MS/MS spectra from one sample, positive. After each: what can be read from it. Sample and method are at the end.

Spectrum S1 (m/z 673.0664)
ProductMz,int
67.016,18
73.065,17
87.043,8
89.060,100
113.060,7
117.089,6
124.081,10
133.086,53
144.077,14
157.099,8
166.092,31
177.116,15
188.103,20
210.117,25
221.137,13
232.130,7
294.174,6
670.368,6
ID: Formula: undetermined. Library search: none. RT = 12.9 min

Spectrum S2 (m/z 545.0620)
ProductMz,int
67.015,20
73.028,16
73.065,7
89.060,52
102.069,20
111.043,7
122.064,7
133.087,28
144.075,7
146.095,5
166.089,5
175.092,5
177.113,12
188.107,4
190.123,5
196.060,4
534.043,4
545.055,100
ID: Formula: undetermined. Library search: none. RT = 13.0 min

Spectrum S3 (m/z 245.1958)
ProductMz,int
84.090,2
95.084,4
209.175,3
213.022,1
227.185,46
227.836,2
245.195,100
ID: Precursor loses H2O to 227.185. Candidate ion formulas, none certain: C11H25N4O2+, score 0.40. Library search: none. RT = 13.2 min

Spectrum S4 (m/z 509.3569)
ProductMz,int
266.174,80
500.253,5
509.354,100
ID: C26H50N2NaO6+; most likely C13H25NO3 as [2M+Na]+. No structure assigned. This ion alone may not settle the call. (p = 0.74). RT = 13.2 min

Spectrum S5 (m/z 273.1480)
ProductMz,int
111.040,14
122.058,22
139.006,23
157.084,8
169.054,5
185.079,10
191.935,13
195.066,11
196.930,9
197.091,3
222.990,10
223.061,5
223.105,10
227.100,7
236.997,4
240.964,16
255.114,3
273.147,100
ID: Ion formula probably C15H22NaO3+. This ion alone may not settle the call. RT = 13.6 min

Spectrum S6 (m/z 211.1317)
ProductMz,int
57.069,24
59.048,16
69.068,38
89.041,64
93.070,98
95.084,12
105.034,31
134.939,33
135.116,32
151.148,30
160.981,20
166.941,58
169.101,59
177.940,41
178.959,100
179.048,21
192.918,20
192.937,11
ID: Formula: undetermined. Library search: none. RT = 13.7 min

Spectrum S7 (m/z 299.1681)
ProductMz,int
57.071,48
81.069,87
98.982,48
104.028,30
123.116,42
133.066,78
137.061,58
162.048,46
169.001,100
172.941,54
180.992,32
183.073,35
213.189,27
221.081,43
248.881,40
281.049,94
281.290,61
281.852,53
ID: Formula: undetermined. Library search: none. RT = 13.9 min

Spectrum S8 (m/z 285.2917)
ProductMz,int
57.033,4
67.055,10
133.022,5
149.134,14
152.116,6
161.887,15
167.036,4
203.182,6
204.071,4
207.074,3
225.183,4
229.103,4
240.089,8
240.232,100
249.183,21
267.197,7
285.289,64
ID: C17H37N2O+; most likely C17H36N2O as [M+H]+. No structure assigned. This scan alone may not settle the call. (p = 0.75). RT = 14.0 min.
Peak assignments: 285.289: C17H37N2O+ precursor; 240.232: C15H30NO+ (C2H7N lost); 67.055: C5H7+
Chance of each structure for C17H36N2O [M+H]+: N-[3-(Dimethylamino)propyl]dodecanamide, CCCCCCCCCCCC(=O)NCCCN(C)C 0.08; N-[2-(dimethylamino)ethyl]tridecanamide, CCCCCCCCCCCCC(=O)NCCN(C)C 0.04; none of these 0.88

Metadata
Organism: Mus musculus
MS platform: 6545 Q-TOF LC/MS
Run details: treatment: ARDS, LPS; health: ARDS; extract: chloroform-methanol-water (1:3:1); latitude and longitude as deposited: 40.00 N, 83.02 W; material: bronchoalveolar lavage fluid
Data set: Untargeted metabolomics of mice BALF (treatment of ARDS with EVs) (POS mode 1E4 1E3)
Keywords: BALF, Mouse, ARDS, lung inflammation, Extracellular vesicles
MassIVE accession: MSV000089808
